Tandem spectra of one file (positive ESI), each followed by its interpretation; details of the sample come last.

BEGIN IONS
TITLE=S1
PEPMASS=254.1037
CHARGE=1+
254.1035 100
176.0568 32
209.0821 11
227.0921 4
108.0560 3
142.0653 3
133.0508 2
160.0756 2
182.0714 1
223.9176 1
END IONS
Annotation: Losses from the precursor: HCN to 227.0921, CH3NO to 209.0821, C6H6 to 176.0568. Fragments: 227.0921 C12H11N4O+, 209.0821 C12H9N4+, 176.0568 C7H6N5O+, 142.0653 C10H8N+, 133.0508 C6H5N4+, 108.0560 C5H6N3+. [M+H]+ of C13H11N5O; a weak lead is 2-amino-6-benzyl-3H-pteridin-4-one, Nc1nc2ncc(Cc3ccccc3)nc2c(=O)[nH]1 or something close to it. (p = 0.51). It comes off at 5.3 min.
Candidates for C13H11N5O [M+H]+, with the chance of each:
  0.37 2-amino-6-benzyl-3H-pteridin-4-one, Nc1nc2ncc(Cc3ccccc3)nc2c(=O)[nH]1
  0.04 2-amino-7-benzyl-3H-pteridin-4-one, Nc1nc2nc(Cc3ccccc3)cnc2c(=O)[nH]1
  0.04 O=C1NC(c2ccccc2)C2Cn3ncnc3N=C12
  0.55 none of these

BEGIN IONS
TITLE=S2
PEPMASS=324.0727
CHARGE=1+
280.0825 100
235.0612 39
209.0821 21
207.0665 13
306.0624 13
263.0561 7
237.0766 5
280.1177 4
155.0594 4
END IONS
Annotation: Losses from the precursor: H2O to 306.0624, CO2 to 280.0825. Main product ions: 280.0825 C14H10N5O2+, 235.0612 C13H7N4O+, 209.0821 C12H9N4+. C15H10N5O4+; most likely C15H9N5O4 as [M+H]+. No structure assigned. (p = 0.87). It comes off at 5.3 min.

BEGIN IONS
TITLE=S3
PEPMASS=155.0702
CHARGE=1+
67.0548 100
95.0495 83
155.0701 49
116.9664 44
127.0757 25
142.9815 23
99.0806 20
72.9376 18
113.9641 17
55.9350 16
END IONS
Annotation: Losses from the precursor: CO to 127.0757, C2H4O2 to 95.0495. Fragment formulas: 95.0495 C6H7O+, 67.0548 C5H7+. C8H11O3+; most likely C8H10O3 as [M+H]+. No structure assigned. (p = 0.72). It comes off at 5.5 min.

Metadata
Species: Synechococcus elongatus
MS platform: Q Exactive HF
Preparation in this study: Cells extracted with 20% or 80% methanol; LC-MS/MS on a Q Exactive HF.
Sample metadata: strain: PCC 7942; extract: 20% methanol; genotype: wild type
Data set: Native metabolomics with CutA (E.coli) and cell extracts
Keywords: Native metabolomics, CutA
Accession: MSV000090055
